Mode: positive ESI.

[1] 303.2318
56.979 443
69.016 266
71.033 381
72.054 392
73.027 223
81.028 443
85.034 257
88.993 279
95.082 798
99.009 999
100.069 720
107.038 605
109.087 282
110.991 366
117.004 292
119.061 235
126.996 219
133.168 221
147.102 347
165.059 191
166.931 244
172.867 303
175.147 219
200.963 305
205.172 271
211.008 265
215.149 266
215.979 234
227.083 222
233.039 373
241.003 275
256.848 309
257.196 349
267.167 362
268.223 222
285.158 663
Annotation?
Tentative composition C20H31O2+. Much of the strong signal is not assigned to this ion. Eluted at 3424 s.

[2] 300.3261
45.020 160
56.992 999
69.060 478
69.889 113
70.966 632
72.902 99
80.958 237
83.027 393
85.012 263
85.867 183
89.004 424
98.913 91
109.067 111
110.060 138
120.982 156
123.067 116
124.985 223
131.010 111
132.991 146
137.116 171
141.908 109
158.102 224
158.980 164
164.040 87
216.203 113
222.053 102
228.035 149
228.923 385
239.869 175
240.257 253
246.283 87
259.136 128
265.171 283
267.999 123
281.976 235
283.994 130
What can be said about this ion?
Tentative composition C19H42NO+. Much of the strong signal is not assigned to this ion. Eluted at 3424 s.

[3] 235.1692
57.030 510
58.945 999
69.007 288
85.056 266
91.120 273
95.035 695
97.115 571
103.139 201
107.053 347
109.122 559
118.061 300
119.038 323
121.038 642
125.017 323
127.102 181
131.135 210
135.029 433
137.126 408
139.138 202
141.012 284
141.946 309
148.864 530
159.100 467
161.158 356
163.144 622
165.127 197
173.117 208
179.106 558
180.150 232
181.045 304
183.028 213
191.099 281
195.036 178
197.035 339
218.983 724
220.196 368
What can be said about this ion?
Tentative composition C15H23O2+. Much of the strong signal is not assigned to this ion. Eluted at 3424 s.

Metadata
Organism or sample type: Homo sapiens
MS platform: Orbitrap Eclipse
Material: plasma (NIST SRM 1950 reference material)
Method: MS/MS in quadrupole linear ion trap
Data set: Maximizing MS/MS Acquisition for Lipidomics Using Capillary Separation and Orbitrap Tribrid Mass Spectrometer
Keywords: lipidomics, nanoLC, tribrid instrument
